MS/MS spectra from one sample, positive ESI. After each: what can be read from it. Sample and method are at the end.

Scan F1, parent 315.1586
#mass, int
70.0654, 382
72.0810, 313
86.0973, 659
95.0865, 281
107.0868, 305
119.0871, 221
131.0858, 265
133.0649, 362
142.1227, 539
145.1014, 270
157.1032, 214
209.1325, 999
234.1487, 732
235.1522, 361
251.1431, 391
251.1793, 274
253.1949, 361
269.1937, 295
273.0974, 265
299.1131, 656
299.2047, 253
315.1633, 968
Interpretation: Losses from the precursor: CH2O2 + H2O to 251.1431. Fragments with one fitting formula: 145.1014 C11H13+, 131.0858 C10H11+, 95.0865 C7H11+, 86.0973 C5H12N+, 72.0810 C4H10N+, 70.0654 C4H8N+. Often a marker: 86.0973 (leucine or isoleucine immonium), 70.0654 (proline immonium); isomers are possible. tR 154 s.

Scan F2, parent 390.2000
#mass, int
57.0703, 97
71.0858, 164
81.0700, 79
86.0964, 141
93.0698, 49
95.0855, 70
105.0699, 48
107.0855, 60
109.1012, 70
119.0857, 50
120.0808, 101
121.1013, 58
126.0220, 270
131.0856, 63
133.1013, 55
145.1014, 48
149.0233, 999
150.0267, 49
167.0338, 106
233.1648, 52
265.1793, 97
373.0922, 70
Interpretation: Fragments with one fitting formula: 133.1013 C10H13+, 131.0856 C10H11+, 121.1013 C9H13+, 120.0808 C8H10N+, 119.0857 C9H11+, 109.1012 C8H13+, 107.0855 C8H11+, 95.0855 C7H11+, 86.0964 C5H12N+, 81.0700 C6H9+, 71.0858 C5H11+, 57.0703 C4H9+. Tentative formulas, best first: C20H28N3O5+ (96% of fragment height). tR 181 s.

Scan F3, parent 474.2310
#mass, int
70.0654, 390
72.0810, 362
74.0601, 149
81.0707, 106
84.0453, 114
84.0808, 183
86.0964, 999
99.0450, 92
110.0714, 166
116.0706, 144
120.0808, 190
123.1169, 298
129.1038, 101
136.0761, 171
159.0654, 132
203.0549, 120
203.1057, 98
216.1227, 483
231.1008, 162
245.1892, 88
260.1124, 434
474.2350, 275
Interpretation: Fragments with one fitting formula: 123.1169 C9H15+, 120.0808 C8H10N+, 116.0706 C5H10NO2+, 99.0450 C5H7O2+, 86.0964 C5H12N+, 84.0808 C5H10N+, 84.0453 C4H6NO+, 81.0707 C6H9+, 74.0601 C3H8NO+, 72.0810 C4H10N+, 70.0654 C4H8N+. Often a marker: 120.0808 (phenylalanine immonium), 86.0964 (leucine or isoleucine immonium), 84.0808 (lysine or pipecolate immonium); isomers are possible. Tentative formulas, best first: C22H36NO10+ (92% of fragment height). tR 143 s.

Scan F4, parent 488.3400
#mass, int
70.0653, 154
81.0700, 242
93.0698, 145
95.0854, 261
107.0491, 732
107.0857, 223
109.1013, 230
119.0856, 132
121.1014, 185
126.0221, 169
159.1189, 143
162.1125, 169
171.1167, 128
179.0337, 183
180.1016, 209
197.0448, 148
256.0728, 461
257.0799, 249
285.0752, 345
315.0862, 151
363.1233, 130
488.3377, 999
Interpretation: Fragments with one fitting formula: 171.1167 C13H15+, 121.1014 C9H13+, 119.0856 C9H11+, 109.1013 C8H13+, 107.0857 C8H11+, 95.0854 C7H11+, 93.0698 C7H9+, 81.0700 C6H9+, 70.0653 C4H8N+. Often a marker: 70.0653 (proline immonium); isomers are possible. tR 209 s.

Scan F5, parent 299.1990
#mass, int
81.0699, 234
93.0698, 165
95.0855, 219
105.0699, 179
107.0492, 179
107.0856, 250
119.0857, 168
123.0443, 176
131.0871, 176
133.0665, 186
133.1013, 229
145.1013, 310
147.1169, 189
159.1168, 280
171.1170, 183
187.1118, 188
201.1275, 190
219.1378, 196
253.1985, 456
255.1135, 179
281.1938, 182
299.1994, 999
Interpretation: Fragments with one fitting formula: 171.1170 C13H15+, 159.1168 C12H15+, 147.1169 C11H15+, 145.1013 C11H13+, 133.1013 C10H13+, 119.0857 C9H11+, 107.0856 C8H11+, 105.0699 C8H9+, 95.0855 C7H11+, 93.0698 C7H9+, 81.0699 C6H9+. tR 170 s.

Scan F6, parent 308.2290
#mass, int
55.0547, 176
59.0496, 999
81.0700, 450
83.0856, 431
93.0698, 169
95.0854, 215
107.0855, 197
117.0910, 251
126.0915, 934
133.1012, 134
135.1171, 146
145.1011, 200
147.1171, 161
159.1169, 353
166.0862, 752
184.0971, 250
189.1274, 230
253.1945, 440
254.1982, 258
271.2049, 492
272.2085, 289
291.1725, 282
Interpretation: Losses from the precursor: 2 H2O to 272.2085, 3 H2O to 254.1982. Fragments with one fitting formula: 107.0855 C8H11+, 95.0854 C7H11+, 93.0698 C7H9+, 83.0856 C6H11+, 81.0700 C6H9+, 59.0496 C3H7O+, 55.0547 C4H7+. tR 173 s.

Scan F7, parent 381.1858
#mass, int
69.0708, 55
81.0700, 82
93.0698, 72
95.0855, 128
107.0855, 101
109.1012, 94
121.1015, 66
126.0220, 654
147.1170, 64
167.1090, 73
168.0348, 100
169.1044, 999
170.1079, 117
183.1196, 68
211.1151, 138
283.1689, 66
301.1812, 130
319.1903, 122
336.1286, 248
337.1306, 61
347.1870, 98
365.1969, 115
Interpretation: Losses from the precursor: C2H7N to 336.1286. Fragments with one fitting formula: 147.1170 C11H15+, 121.1015 C9H13+, 109.1012 C8H13+, 107.0855 C8H11+, 95.0855 C7H11+, 93.0698 C7H9+, 81.0700 C6H9+, 69.0708 C5H9+. tR 221 s.

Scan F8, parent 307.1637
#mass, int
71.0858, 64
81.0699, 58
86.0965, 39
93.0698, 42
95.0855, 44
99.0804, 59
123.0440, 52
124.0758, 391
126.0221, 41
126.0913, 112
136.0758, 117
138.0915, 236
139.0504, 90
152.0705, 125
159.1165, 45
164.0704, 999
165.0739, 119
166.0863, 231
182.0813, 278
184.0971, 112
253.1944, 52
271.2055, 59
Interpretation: Best ion formula, uncertain: C16H23N2O4+. This scan alone may not settle the call. (p = 0.58). tR 163 s.
Assigned peaks: 184.0971 = C9H14NO3+; 182.0813 = C9H12NO3+; 166.0863 = C9H12NO2+; 164.0704 = C9H10NO2+; 159.1165 = C12H15+; 152.0705 = C8H10NO2+; 139.0504 = C6H7N2O2+; 138.0915 = C8H12NO+; 136.0758 = C8H10NO+; 126.0913 = C7H12NO+; 124.0758 = C7H10NO+; 123.0440 = C7H7O2+; 99.0804 = C6H11O+; 95.0855 = C7H11+; 93.0698 = C7H9+; 81.0699 = C6H9+; 71.0858 = C5H11+

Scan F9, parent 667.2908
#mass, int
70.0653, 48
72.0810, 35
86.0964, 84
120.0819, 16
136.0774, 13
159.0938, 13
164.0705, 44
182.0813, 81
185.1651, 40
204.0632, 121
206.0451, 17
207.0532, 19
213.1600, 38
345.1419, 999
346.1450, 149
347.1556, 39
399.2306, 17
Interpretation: Best ion formula, uncertain: C32H44N4NaO10+. (p = 0.86). tR 146 s.
Assigned peaks: 204.0632 = C9H11NNaO3+; 182.0813 = C9H12NO3+; 164.0705 = C9H10NO2+; 86.0964 = C5H12N+; 70.0653 = C4H8N+

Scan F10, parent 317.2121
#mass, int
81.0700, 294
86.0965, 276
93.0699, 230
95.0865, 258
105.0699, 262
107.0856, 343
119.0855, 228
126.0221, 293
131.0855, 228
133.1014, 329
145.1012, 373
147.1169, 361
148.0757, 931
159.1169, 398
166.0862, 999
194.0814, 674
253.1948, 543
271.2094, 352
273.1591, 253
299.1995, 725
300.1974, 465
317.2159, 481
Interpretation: Losses from the precursor: CH2O2 + H2O to 253.1948. Fragments with one fitting formula: 159.1169 C12H15+, 147.1169 C11H15+, 145.1012 C11H13+, 133.1014 C10H13+, 131.0855 C10H11+, 119.0855 C9H11+, 107.0856 C8H11+, 105.0699 C8H9+, 95.0865 C7H11+, 93.0699 C7H9+, 86.0965 C5H12N+, 81.0700 C6H9+. Often a marker: 86.0965 (leucine or isoleucine immonium); isomers are possible. tR 169 s.

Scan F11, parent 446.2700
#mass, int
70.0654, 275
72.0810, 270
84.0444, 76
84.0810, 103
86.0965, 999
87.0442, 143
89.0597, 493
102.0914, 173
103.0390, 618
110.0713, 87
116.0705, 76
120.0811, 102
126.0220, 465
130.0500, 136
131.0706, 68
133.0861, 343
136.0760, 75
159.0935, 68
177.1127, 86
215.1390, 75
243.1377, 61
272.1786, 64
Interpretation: Best ion formula, uncertain: C20H37N4O7+. What was isolated is the M+1 isotope of that ion. (p = 0.62). tR 133 s.

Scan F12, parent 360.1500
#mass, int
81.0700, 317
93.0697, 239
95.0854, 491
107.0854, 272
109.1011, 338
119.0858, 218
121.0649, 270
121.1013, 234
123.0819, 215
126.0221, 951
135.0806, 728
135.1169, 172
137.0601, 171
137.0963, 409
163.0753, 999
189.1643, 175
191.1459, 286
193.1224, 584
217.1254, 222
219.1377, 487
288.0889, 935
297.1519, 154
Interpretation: Fragments with one fitting formula: 135.1169 C10H15+, 121.1013 C9H13+, 119.0858 C9H11+, 109.1011 C8H13+, 107.0854 C8H11+, 95.0854 C7H11+, 93.0697 C7H9+, 81.0700 C6H9+. tR 184 s.

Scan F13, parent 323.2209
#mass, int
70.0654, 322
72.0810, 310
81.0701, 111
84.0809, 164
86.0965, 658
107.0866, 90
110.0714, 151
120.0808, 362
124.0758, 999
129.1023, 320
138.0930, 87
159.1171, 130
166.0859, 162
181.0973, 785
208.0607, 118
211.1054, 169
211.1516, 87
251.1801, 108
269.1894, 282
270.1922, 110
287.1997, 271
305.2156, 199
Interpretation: Losses from the precursor: 2 H2O to 287.1997, 3 H2O to 269.1894. Fragments with one fitting formula: 159.1171 C12H15+, 120.0808 C8H10N+, 107.0866 C8H11+, 86.0965 C5H12N+, 84.0809 C5H10N+, 81.0701 C6H9+, 72.0810 C4H10N+, 70.0654 C4H8N+. Often a marker: 120.0808 (phenylalanine immonium), 86.0965 (leucine or isoleucine immonium), 84.0809 (lysine or pipecolate immonium); isomers are possible. tR 134 s.

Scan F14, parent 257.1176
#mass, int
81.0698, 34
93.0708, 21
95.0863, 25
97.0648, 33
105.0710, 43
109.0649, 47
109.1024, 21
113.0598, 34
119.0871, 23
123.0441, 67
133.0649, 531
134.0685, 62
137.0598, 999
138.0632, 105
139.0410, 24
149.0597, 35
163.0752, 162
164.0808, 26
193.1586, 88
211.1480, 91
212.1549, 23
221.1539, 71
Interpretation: C16H17O3+; most likely C16H16O3 as [M+H]+. No structure assigned. (p = 0.80). tR 197 s.
Candidates for C16H16O3 [M+H]+, with the chance of each: 4-(6-methoxy-3,4-dihydro-2H-chromen-2-yl)phenol, COc1ccc2c(c1)CCC(c1ccc(O)cc1)O2: 0.09; Xenognosin A, COc1cc(O)ccc1CC=Cc1ccc(O)cc1: 0.09; 4-(7-methoxy-3,4-dihydro-2H-chromen-3-yl)phenol, COc1ccc2c(c1)OCC(c1ccc(O)cc1)C2: 0.05; not listed: 0.77
Assigned peaks: 163.0752 = C10H11O2+ (C6H6O lost); 137.0598 = C8H9O2+; 133.0649 = C9H9O+; 123.0441 = C7H7O2+; 109.0649 = C7H9O+; 105.0710 = C8H9+

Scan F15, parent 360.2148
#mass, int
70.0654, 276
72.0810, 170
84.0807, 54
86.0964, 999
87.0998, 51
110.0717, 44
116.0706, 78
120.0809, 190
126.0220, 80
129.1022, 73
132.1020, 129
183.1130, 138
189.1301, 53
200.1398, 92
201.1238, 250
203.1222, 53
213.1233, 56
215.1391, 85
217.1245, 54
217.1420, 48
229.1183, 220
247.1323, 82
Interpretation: Tentatively Leu-Asp-Ile, CCC(C)C(NC(=O)C(CC(=O)O)NC(=O)C(N)CC(C)C)C(=O)O or a related isomer (C16H29N3O6, [M+H]+). (p = 0.51). tR 143 s.
Assigned peaks: 247.1323 = C15H19O3+; 229.1183 = C10H17N2O4+; 215.1391 = C10H19N2O3+; 213.1233 = C10H17N2O3+; 201.1238 = C9H17N2O3+; 200.1398 = C9H18N3O2+; 183.1130 = C9H15N2O2+; 132.1020 = C6H14NO2+; 129.1022 = C6H13N2O+; 120.0809 = C8H10N+; 116.0706 = C5H10NO2+; 110.0717 = C5H8N3+; 86.0964 = C5H12N+; 84.0807 = C5H10N+; 72.0810 = C4H10N+; 70.0654 = C4H8N+

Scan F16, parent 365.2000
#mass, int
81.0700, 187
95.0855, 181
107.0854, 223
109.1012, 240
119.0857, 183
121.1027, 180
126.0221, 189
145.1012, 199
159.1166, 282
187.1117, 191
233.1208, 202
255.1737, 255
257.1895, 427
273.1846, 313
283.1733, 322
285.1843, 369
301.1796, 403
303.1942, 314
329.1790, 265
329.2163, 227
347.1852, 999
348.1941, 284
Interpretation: Losses from the precursor: 2 H2O to 329.1790. Fragments with one fitting formula: 159.1166 C12H15+, 145.1012 C11H13+, 119.0857 C9H11+, 109.1012 C8H13+, 107.0854 C8H11+, 95.0855 C7H11+, 81.0700 C6H9+. tR 227 s.

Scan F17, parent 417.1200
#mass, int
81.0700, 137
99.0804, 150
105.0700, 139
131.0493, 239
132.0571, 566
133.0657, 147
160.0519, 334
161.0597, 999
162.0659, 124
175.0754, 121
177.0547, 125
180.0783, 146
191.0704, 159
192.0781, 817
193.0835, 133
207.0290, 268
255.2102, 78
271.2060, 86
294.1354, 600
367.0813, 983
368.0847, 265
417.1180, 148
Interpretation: Tentatively Clemiscosin D, COc1cc(C2Oc3c(c(OC)cc4ccc(=O)oc34)OC2CO)cc(OC)c1O or a related isomer (C21H20O9, [M+H]+). Likely class: Coumarinolignans. (p = 0.52). tR 202 s.
Candidates for C21H20O9 [M+H]+, with the chance of each: Cleomiscosin C, COc1cc(C2Oc3c(OC)cc4ccc(=O)oc4c3OC2CO)cc(OC)c1O: 0.30; Clemiscosin D, COc1cc(C2Oc3c(c(OC)cc4ccc(=O)oc34)OC2CO)cc(OC)c1O: 0.14; Aleuritin, COc1cc(C2Oc3c(OC)cc4oc(=O)ccc4c3OC2CO)cc(OC)c1O: 0.05; not listed: 0.51
Assigned peaks: 417.1180 = C21H21O9+ precursor; 367.0813 = C20H15O7+ (CH6O2 lost); 207.0290 = C10H7O5+; 192.0781 = C11H12O3+•; 191.0704 = C11H11O3+; 180.0783 = C10H12O3+•; 177.0547 = C10H9O3+; 175.0754 = C11H11O2+; 161.0597 = C10H9O2+; 160.0519 = C10H8O2+•; 133.0657 = C9H9O+; 132.0571 = C9H8O+•; 131.0493 = C9H7O+; 105.0700 = C8H9+; 99.0804 = C6H11O+; 81.0700 = C6H9+

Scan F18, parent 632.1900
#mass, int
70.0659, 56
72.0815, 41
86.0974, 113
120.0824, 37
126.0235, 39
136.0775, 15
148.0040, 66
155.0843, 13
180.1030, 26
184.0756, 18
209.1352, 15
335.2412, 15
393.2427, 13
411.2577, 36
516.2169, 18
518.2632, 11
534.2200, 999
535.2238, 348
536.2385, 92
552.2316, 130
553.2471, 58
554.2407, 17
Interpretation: Losses from the precursor: SO3 to 552.2316. Fragments with one fitting formula: 86.0974 C5H12N+, 70.0659 C4H8N+. tR 179 s.

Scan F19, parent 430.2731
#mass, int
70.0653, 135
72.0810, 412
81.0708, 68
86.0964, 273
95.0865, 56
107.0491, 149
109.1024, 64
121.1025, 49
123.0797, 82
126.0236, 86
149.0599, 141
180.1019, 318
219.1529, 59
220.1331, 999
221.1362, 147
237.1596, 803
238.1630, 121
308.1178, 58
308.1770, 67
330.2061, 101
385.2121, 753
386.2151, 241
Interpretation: Fragments with one fitting formula: 109.1024 C8H13+, 95.0865 C7H11+, 86.0964 C5H12N+, 81.0708 C6H9+, 72.0810 C4H10N+, 70.0653 C4H8N+. Often a marker: 86.0964 (leucine or isoleucine immonium); isomers are possible. tR 178 s.

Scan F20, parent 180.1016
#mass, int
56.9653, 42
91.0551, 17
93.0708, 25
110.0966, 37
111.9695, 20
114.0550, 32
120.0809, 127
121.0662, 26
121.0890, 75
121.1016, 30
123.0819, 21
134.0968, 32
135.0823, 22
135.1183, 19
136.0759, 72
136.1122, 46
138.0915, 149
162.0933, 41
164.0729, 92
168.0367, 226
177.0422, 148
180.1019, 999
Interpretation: Ion formula C10H14NO2+; adduct and structure open. (p = 0.95). tR 169 s.
Assigned peaks: 180.1019 = C10H14NO2+ precursor; 138.0915 = C8H12NO+ (C2H2O lost); 136.1122 = C9H14N+ (CO2 lost); 136.0759 = C8H10NO+ (C2H4O lost); 134.0968 = C9H12N+ (CH2O2 lost); 121.1016 = C9H13+ (CHNO2 lost); 121.0890 = C8H11N+•; 120.0809 = C8H10N+ (C2H4O2 lost); 114.0550 = C5H8NO2+ (C5H6 lost); 110.0966 = C7H12N+ (C3H2O2 lost); 93.0708 = C7H9+ (C3H5NO2 lost); 91.0551 = C7H7+ (C3H7NO2 lost)

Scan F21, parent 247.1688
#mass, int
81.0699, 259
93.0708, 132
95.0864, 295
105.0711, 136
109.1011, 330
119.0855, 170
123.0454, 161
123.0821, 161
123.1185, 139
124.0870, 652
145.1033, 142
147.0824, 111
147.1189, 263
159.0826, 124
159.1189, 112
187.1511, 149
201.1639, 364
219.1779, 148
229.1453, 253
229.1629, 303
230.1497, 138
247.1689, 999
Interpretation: Ion formula C16H23O2+; adduct and structure open. This scan alone may not settle the call. tR 213 s.

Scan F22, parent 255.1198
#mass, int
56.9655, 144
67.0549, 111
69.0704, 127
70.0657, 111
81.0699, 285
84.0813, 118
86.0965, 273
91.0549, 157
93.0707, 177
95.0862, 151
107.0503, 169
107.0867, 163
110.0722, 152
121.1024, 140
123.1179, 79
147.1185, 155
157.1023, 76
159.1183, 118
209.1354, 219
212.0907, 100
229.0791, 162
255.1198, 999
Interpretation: Fragments with one fitting formula: 157.1023 C12H13+, 123.1179 C9H15+, 95.0862 C7H11+, 93.0707 C7H9+, 91.0549 C7H7+, 86.0965 C5H12N+, 81.0699 C6H9+, 69.0704 C5H9+, 67.0549 C5H7+. Often a marker: 91.0549 (benzyl or tropylium), 86.0965 (leucine or isoleucine immonium); isomers are possible. tR 154 s.

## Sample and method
Organism: Mus musculus
Mass spectrometer: Q Exactive
Sample metadata: method: RPLC positive mode Q Exactive; time: age 12 weeks; material: feces; medium: high-fat diet; genotype: Ldlr knockout; health: obstructive sleep apnea model; treatment: intermittent hypoxia and hypercapnia
Dataset: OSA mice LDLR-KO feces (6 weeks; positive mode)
